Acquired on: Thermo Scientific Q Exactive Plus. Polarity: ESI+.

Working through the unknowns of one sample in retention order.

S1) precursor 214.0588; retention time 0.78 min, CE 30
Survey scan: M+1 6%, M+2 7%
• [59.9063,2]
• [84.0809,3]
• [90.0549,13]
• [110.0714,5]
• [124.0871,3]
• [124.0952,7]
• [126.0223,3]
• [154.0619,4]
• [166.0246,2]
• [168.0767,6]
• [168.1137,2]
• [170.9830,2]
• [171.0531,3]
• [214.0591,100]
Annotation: Ion formula C6H13KN3O3+; adduct and structure open. This ion alone may not settle the call.

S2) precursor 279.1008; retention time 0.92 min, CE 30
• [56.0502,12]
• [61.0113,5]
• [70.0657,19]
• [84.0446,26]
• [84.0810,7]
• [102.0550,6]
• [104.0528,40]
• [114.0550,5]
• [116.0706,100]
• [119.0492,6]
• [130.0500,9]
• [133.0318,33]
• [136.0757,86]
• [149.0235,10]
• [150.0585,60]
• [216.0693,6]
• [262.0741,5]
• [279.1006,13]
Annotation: Tentatively gamma-Glutamylmethionine, CSCCC(NC(=O)CCC(N)C(=O)O)C(=O)O (C10H18N2O5S, [M+H]+). Likely class: Carboxylic acids and derivatives. The spectrum may be mixed.
Ranked candidates for C10H18N2O5S [M+H]+: gamma-Glutamylmethionine, CSCCC(NC(=O)CCC(N)C(=O)O)C(=O)O: 53% | other: 47%
Peaks: 279.1006 C10H19N2O5S+ (precursor) | 262.0741 C10H16NO5S+ | 216.0693 C9H14NO3S+ | 150.0585 C5H12NO2S+ | 149.0235 C8H5O3+ | 136.0757 C8H10NO+ | 133.0318 C5H9O2S+ | 130.0500 C5H8NO3+ | 119.0492 C8H7O+ | 116.0706 C5H10NO2+ | 114.0550 C5H8NO2+ | 104.0528 C4H10NS+ | 102.0550 C4H8NO2+ | 84.0810 C5H10N+ | 84.0446 C4H6NO+ | 70.0657 C4H8N+ | 61.0113 C2H5S+ | 56.0502 C3H6N+

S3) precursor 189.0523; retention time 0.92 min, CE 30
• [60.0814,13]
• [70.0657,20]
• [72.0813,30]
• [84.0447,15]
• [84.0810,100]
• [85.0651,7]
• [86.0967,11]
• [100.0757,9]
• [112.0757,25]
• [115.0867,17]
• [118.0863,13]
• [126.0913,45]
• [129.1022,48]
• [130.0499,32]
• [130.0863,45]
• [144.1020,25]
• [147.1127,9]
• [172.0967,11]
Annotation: By mass alone: 130.0499 C5H8NO3+, 112.0757 C6H10NO+, 100.0757 C5H10NO+, 85.0651 C5H9O+, 84.0810 C5H10N+, 84.0447 C4H6NO+, 72.0813 C4H10N+, 70.0657 C4H8N+, 60.0814 C3H10N+. Commonly read as 84.0810 (lysine or pipecolate immonium), 70.0657 (proline immonium), though other structures fit. The spectrum may be mixed.

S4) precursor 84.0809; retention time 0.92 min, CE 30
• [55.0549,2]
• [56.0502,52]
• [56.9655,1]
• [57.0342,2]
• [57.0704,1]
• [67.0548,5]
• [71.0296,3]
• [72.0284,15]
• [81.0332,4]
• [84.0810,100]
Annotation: Ion C5H10N+, likely [M+H]+ of C5H9N; structure open. The spectrum may be mixed.
Peaks: 84.0810 C5H10N+ (precursor) | 67.0548 C5H7+ | 56.0502 C3H6N+ | 55.0549 C4H7+

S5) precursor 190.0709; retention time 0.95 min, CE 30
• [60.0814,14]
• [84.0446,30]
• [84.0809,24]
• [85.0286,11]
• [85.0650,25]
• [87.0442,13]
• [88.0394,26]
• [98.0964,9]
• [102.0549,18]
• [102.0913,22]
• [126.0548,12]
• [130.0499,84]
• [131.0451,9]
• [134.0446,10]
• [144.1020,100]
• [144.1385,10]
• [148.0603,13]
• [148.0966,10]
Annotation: Ion formula C7H12NO5+; adduct and structure open. Likely class: Carboxylic acids and derivatives. The spectrum may be mixed.
Peaks: 148.0603 C5H10NO4+ | 134.0446 C4H8NO4+ | 130.0499 C5H8NO3+ | 126.0548 C6H8NO2+ | 102.0913 C5H12NO+ | 102.0549 C4H8NO2+ | 88.0394 C3H6NO2+ | 87.0442 C4H7O2+ | 85.0650 C5H9O+ | 85.0286 C4H5O2+ | 84.0809 C5H10N+ | 84.0446 C4H6NO+ | 60.0814 C3H10N+

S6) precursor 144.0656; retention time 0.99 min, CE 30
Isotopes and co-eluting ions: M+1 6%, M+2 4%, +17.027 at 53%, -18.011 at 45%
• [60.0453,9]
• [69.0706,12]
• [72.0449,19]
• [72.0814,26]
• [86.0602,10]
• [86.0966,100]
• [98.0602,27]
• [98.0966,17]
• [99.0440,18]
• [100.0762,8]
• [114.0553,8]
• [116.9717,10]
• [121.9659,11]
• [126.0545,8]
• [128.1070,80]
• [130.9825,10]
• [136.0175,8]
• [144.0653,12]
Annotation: Ion formula C6H10NO3+; adduct and structure open. Some main peaks are unassigned, so the spectrum may be mixed.

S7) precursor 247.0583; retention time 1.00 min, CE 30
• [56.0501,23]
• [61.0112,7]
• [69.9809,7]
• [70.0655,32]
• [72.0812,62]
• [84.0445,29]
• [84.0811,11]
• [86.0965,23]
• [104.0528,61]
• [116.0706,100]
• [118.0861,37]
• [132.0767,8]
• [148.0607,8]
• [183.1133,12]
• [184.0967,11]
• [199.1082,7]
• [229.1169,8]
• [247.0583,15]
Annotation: By mass alone: 148.0607 C5H10NO4+, 118.0861 C5H12NO2+, 116.0706 C5H10NO2+, 86.0965 C5H12N+, 84.0811 C5H10N+, 84.0445 C4H6NO+, 72.0812 C4H10N+, 70.0655 C4H8N+, 56.0501 C3H6N+. Commonly read as 86.0965 (leucine or isoleucine immonium), 84.0445 (glutamate or glutamine fragment), 70.0655 (proline immonium), though other structures fit. The spectrum may be mixed.

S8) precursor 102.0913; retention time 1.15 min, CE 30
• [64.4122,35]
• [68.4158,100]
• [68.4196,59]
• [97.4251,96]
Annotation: Tentative composition C5H12NO+. A better scan would help confirm this. Some main peaks are unassigned, so the spectrum may be mixed. The spectrum may be mixed.
